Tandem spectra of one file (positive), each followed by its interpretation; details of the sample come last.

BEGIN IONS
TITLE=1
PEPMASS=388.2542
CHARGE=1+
388.2542 4 precursor
370.2438 3
307.1744 9 C14H27O7+
219.1229 18
201.1121 3
177.1122 4
175.0965 8 C8H15O4+
157.0861 2
133.0859 13
131.0703 33 C6H11O3+
117.0909 4 C6H13O2+
113.0597 8 C6H9O2+
95.0491 3
89.0597 22 C4H9O2+
87.0441 100 C4H7O2+
73.0651 4
73.0286 4
69.0338 2
END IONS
Tentatively Octaethylene glycol, OCCOCCOCCOCCOCCOCCOCCOCCO (C16H34O9, [M+NH4]+). Retention 93 s.
Candidates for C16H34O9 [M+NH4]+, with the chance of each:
Octaethylene glycol, OCCOCCOCCOCCOCCOCCOCCOCCO, p=0.66
something else, p=0.34

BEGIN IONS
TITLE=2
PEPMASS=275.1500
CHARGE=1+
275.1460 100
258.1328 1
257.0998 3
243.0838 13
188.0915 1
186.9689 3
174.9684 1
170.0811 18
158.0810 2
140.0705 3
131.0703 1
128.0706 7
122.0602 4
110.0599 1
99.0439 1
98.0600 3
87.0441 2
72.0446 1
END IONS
Fragments with one fitting formula: 140.0705 C7H10NO2+, 131.0703 C6H11O3+, 128.0706 C6H10NO2+, 122.0602 C7H8NO+, 110.0599 C6H8NO+, 99.0439 C5H7O2+, 98.0600 C5H8NO+, 87.0441 C4H7O2+. Formula: undetermined. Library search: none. Retention 93 s.

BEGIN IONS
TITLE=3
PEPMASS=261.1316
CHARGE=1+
261.1306 100 precursor
243.1203 31 C10H20NaO5+
243.0821 2
230.1384 1
229.1046 18 C9H18NaO5+
216.1231 13
200.0910 4
154.0863 23
129.0546 7 C6H9O3+
110.0602 3
101.0595 2 C5H9O2+
99.0441 2 C5H7O2+
97.0285 2 C5H5O2+
89.0597 9 C4H9O2+
87.0442 3 C4H7O2+
85.0285 3 C4H5O2+
73.0286 8 C3H5O2+
69.0337 2 C4H5O+
END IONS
Tentatively pentaethylene glycol, OCCOCCOCCOCCOCCO (C10H22O6, [M+Na]+). Another ion of the same compound would help confirm this. Retention 93 s.

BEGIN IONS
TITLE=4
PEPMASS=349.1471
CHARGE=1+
349.1467 41 precursor
332.1396 6
331.1361 100 C13H24NaO8+
317.1205 31 C12H22NaO8+
END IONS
C13H26NaO9+; most likely C13H26O9 as [M+Na]+. No structure assigned. Retention 94 s.

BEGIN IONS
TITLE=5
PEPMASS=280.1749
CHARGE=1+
280.1749 7 precursor
175.0961 5 C8H15O4+
175.0601 3
145.0497 3
133.0857 7
131.0704 6 C6H11O3+
115.0754 13 C6H11O2+
113.0596 2
107.0703 2
103.0390 9 C4H7O3+
99.0439 4
89.0598 15 C4H9O2+
87.0441 100 C4H7O2+
86.0601 4 C4H8NO+
73.0286 38 C3H5O2+
69.0338 3
60.0813 4
59.0494 4 C3H7O+
END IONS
Ion formula probably C12H26NO6+. Another ion of the same compound would help confirm this. Retention 95 s.

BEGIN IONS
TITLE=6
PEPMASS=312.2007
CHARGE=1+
312.2005 33 precursor
267.1435 24 C11H23O7+
239.1488 84 C10H23O6+
177.1120 15 C8H17O4+
175.0963 8
165.0550 7 C9H9O3+
151.0963 8 C6H15O4+
141.0545 19 C7H9O3+
133.0859 71
132.0654 32
131.0700 10 C6H11O3+
117.0546 30 C5H9O3+
107.0703 7 C4H11O3+
103.0389 28 C4H7O3+
99.0440 25 C5H7O2+
89.0597 100 C4H9O2+
87.0441 43 C4H7O2+
73.0286 69 C3H5O2+
END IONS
Composition C13H30NO7+; not identified further. This scan alone may not settle the call. Retention 96 s.

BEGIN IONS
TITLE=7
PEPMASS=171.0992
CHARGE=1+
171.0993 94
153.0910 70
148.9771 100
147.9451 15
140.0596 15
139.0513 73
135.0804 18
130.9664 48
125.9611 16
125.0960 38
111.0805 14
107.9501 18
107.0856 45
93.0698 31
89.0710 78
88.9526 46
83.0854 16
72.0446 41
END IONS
Composition C7H16NaO3+; not identified further. Another ion of the same compound would help confirm this. Some main peaks are unassigned, so the spectrum may be mixed. Retention 96 s.

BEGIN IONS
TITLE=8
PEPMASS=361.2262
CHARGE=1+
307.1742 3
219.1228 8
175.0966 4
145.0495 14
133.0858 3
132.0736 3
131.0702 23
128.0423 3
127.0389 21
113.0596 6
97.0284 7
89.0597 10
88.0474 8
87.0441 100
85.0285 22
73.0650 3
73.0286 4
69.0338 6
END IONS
Fragments with one fitting formula: 145.0495 C6H9O4+, 131.0702 C6H11O3+, 127.0389 C6H7O3+, 113.0596 C6H9O2+, 97.0284 C5H5O2+, 89.0597 C4H9O2+, 87.0441 C4H7O2+, 85.0285 C4H5O2+, 69.0338 C4H5O+. Formula: undetermined. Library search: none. Retention 97 s.

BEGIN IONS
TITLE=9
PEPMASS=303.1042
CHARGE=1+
303.1042 100 precursor
285.1304 9
275.1096 4 C10H20NaO7+
245.0997 3 C9H18NaO6+
232.0872 2
231.0839 44 C8H16NaO6+
212.0812 1
187.0578 1
140.0595 6
END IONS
C11H20NaO8+; most likely C11H20O8 as [M+Na]+. No structure assigned. This scan alone may not settle the call. Retention 98 s.

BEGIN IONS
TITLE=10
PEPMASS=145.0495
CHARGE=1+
145.0497 19 precursor
127.0390 27 C6H7O3+
122.0193 98
120.9809 10
109.0285 7 C6H5O2+
102.9703 22
99.0441 70 C5H7O2+
97.0284 37 C5H5O2+
97.0077 7
85.0285 62 C4H5O2+
84.9598 100
81.0336 12 C5H5O+
71.0494 21 C4H7O+
69.0338 34 C4H5O+
57.0339 13 C3H5O+
56.9653 6
55.0547 10 C4H7+
55.0183 11 C3H3O+
END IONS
Ion formula probably C6H9O4+. Retention 98 s.

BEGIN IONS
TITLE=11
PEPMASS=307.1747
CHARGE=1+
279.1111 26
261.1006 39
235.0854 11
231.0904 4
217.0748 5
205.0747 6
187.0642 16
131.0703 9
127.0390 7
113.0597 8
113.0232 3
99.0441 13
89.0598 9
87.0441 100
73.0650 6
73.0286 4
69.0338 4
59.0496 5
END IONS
Fragments with one fitting formula: 131.0703 C6H11O3+, 113.0597 C6H9O2+, 99.0441 C5H7O2+, 89.0598 C4H9O2+, 87.0441 C4H7O2+, 73.0650 C4H9O+. Formula: undetermined. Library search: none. Retention 98 s.

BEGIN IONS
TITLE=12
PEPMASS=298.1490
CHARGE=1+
281.1230 6 C11H21O8+
253.1648 12
253.1284 10 C10H21O7+
207.1228 10 C9H19O5+
195.1227 9 C8H19O5+
175.0966 5 C8H15O4+
151.0965 7 C6H15O4+
133.0859 18
131.0703 8 C6H11O3+
131.0339 10 C5H7O4+
121.0858 7 C5H13O3+
115.0753 22 C6H11O2+
103.0753 11 C5H11O2+
103.0389 26 C4H7O3+
89.0597 24 C4H9O2+
87.0441 29 C4H7O2+
73.0287 100 C3H5O2+
59.0496 9 C3H7O+
END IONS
Ion formula probably C11H24NO8+. Retention 98 s.
Candidates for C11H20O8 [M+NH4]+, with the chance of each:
O=COCCOCCOCCOCCOCC(=O)O (in silico), p=0.10
something else, p=0.90

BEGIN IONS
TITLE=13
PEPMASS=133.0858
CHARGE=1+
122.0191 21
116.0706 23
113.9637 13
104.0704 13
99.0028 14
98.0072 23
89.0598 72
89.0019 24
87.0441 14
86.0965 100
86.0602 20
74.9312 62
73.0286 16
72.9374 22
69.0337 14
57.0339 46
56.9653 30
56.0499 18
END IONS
Precursor loses C2H6O to 87.0441. Fragments with one fitting formula: 104.0704 C4H10NO2+, 89.0598 C4H9O2+, 87.0441 C4H7O2+, 86.0602 C4H8NO+, 73.0286 C3H5O2+, 57.0339 C3H5O+, 56.0499 C3H6N+. Formula: undetermined. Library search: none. Retention 99 s.

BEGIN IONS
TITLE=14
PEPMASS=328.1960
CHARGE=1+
311.1692 4
283.1744 2
239.1489 2
205.1071 8
195.1227 5 C8H19O5+
177.1121 8 C8H17O4+
161.0808 11 C7H13O4+
151.0965 9 C6H15O4+
134.0892 5
133.0859 48
117.0546 17 C5H9O3+
107.0704 2
99.0440 83 C5H7O2+
90.0630 7
89.0597 100 C4H9O2+
87.0441 3
73.0287 4 C3H5O2+
END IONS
Tentatively O=C(O)CCOCCOCCOCCOCCOCCO (C13H26O8, [M+NH4]+). Retention 99 s.
Candidates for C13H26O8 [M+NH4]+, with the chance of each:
O=C(O)CCOCCOCCOCCOCCOCCO, p=0.56
something else, p=0.44

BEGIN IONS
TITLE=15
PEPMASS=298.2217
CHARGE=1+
253.1650 33 C11H25O6+
253.1286 20
235.1176 9
207.1228 21
195.1227 23 C8H19O5+
151.0966 10 C6H15O4+
147.1015 9 C7H15O3+
133.0859 36
131.0703 14 C6H11O3+
131.0339 9 C5H7O4+
121.0859 14 C5H13O3+
115.0754 36 C6H11O2+
103.0753 29 C5H11O2+
103.0390 46 C4H7O3+
89.0597 47 C4H9O2+
87.0441 33 C4H7O2+
73.0286 100 C3H5O2+
59.0496 18 C3H7O+
END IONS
C13H32NO6+; most likely C13H28O6 as [M+NH4]+. No structure assigned. This scan alone may not settle the call. Retention 99 s.

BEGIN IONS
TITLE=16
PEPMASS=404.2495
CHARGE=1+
351.2016 3
219.1227 2
175.0965 9 C8H15O4+
157.0860 3
133.0859 10
131.0702 13 C6H11O3+
117.0910 3
113.0596 10 C6H9O2+
95.0491 3
89.0597 17 C4H9O2+
87.0441 100 C4H7O2+
73.0650 3
73.0286 4
69.0338 3
59.0496 3
END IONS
Ion formula probably C16H38NO10+. Another ion of the same compound would help confirm this. Retention 102 s.

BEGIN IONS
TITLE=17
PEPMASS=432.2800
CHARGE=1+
432.2798 4 precursor
414.2692 3
351.2013 8 C16H31O8+
263.1485 2
219.1229 4
177.1121 4 C8H17O4+ (piece *CCOCCOCCOCCO)
175.0965 13 C8H15O4+
157.0860 5 C8H13O3+
133.0859 18
131.0703 18 C6H11O3+
122.0811 8
117.0910 3
113.0597 12 C6H9O2+
95.0491 4
89.0597 25 C4H9O2+ (piece *CCOCCO)
87.0441 100 C4H7O2+
73.0651 4 C4H9O+
73.0286 5 C3H5O2+
END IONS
Likely Nonaethylene glycol, OCCOCCOCCOCCOCCOCCOCCOCCOCCO (C18H38O10, [M+NH4]+). Likely class: Organooxygen compounds. Retention 103 s.
Candidates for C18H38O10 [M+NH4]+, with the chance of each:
Nonaethylene glycol, OCCOCCOCCOCCOCCOCCOCCOCCOCCO, p=0.78
something else, p=0.22

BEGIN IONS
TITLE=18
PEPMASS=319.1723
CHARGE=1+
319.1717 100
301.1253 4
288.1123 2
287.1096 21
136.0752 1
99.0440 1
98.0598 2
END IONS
Composition C13H28NaO7+; not identified further. Another ion of the same compound would help confirm this. Retention 104 s.

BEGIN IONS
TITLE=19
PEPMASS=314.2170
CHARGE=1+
297.1903 7 C13H29O7+
237.1331 6 C10H21O6+
219.1228 22 C10H19O5+
205.1072 4
195.1227 6 C8H19O5+
177.1122 17
175.0964 5
163.0963 4 C7H15O4+
133.0860 28
131.0702 18 C6H11O3+
117.0546 15 C5H9O3+
103.0755 8 C5H11O2+
99.0440 5 C5H7O2+
89.0597 64 C4H9O2+
88.0474 4
87.0441 100 C4H7O2+
73.0287 64 C3H5O2+
59.0496 9 C3H7O+
END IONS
Ion formula probably C13H32NO7+. Another ion of the same compound would help confirm this. Retention 105 s.

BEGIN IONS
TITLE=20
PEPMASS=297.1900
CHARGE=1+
279.1428 17
263.1486 8 C12H23O6+
219.1226 8 C10H19O5+
191.0913 9
177.1121 15 C8H17O4+
175.0966 19
147.0652 13 C6H11O4+
133.0859 27
131.0702 31 C6H11O3+
127.0754 12 C7H11O2+
115.0754 34 C6H11O2+
104.0422 8
103.0753 9 C5H11O2+
103.0389 100 C4H7O3+
89.0597 81 C4H9O2+
87.0441 66 C4H7O2+
74.0967 97
73.0286 13 C3H5O2+
END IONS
C13H29O7+; most likely C13H28O7 as [M+H]+. No structure assigned. Retention 105 s.

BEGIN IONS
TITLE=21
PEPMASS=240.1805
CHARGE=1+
224.1577 3
223.1541 69 C10H23O5+
179.1279 6 C8H19O4+
177.1122 7 C8H17O4+
161.1173 7 C8H17O3+ (piece *CCOCCOCCOCC)
135.1016 4 C6H15O3+
133.0859 42
118.0942 2
117.0910 98 C6H13O2+ (piece *CCOCCOCC)
89.0597 100 C4H9O2+
73.0650 75 C4H9O+ (piece *CCOCC)
END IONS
Likely 3,6,9,12-Tetraoxatetradecan-1-ol, CCOCCOCCOCCOCCO (C10H22O5, [M+NH4]+). Likely class: Organooxygen compounds. Retention 106 s.
Candidates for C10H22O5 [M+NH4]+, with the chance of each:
3,6,9,12-Tetraoxatetradecan-1-ol, CCOCCOCCOCCOCCO, p=0.75
something else, p=0.25

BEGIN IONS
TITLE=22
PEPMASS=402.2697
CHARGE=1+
402.2700 6 precursor
307.1744 9 C14H27O7+
219.1228 18 C10H19O5+
191.0914 4 C8H15O5+
177.1121 8 C8H17O4+
175.0965 9 C8H15O4+
147.0651 9 C6H11O4+
133.0859 22
131.0702 36 C6H11O3+
113.0596 7 C6H9O2+
103.0389 37 C4H7O3+
101.0597 5 C5H9O2+
99.0441 6 C5H7O2+
89.0597 37 C4H9O2+
87.0441 100 C4H7O2+
73.0650 5 C4H9O+
73.0286 5 C3H5O2+
59.0495 4 C3H7O+
END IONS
C17H40NO9+; most likely C17H36O9 as [M+NH4]+. No structure assigned. Retention 106 s.
Candidates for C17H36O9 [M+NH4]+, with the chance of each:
COCCOCCOCCOCCOCCOCCOCCOCCO, p=0.28
something else, p=0.72

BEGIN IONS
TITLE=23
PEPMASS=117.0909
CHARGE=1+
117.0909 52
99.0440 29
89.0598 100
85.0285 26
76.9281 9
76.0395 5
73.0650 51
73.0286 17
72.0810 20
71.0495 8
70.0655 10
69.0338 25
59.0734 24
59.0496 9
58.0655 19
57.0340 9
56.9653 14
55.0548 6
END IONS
Precursor loses C2H4 to 89.0598. Fragments with one fitting formula: 89.0598 C4H9O2+, 73.0650 C4H9O+, 73.0286 C3H5O2+, 72.0810 C4H10N+, 71.0495 C4H7O+, 70.0655 C4H8N+, 59.0496 C3H7O+, 58.0655 C3H8N+, 57.0340 C3H5O+, 55.0548 C4H7+. Formula: undetermined. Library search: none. Retention 106 s.

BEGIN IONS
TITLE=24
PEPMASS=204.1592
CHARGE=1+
204.1594 28 precursor
138.0549 9
126.0549 13
115.0754 12 C6H11O2+
114.0549 29
110.0599 6 C6H8NO+
104.0706 100 C4H10NO2+
100.1120 6 C6H14N+
99.0441 12 C5H7O2+
97.0284 19 C5H5O2+
96.0444 20 C5H6NO+
89.0597 6 C4H9O2+
87.0441 9 C4H7O2+
85.0650 5 C5H9O+
85.0285 5 C4H5O2+
73.0287 35 C3H5O2+
60.0448 34 C2H6NO+
56.0500 18 C3H6N+
END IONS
C10H22NO3+; most likely C10H21NO3 as [M+H]+. No structure assigned. Retention 106 s.

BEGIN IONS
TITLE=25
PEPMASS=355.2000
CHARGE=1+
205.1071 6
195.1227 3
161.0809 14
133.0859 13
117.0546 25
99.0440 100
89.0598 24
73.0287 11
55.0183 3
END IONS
Fragments with one fitting formula: 161.0809 C7H13O4+, 117.0546 C5H9O3+, 99.0440 C5H7O2+, 89.0598 C4H9O2+, 73.0287 C3H5O2+. Formula: undetermined. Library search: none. Retention 107 s.

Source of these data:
Source given for the study: environmental samples
Acquired on: Q Exactive
Preparation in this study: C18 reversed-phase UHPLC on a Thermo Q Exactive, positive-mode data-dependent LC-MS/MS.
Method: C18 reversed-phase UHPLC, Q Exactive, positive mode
Dataset: EMP 500 Metabolomics
MassIVE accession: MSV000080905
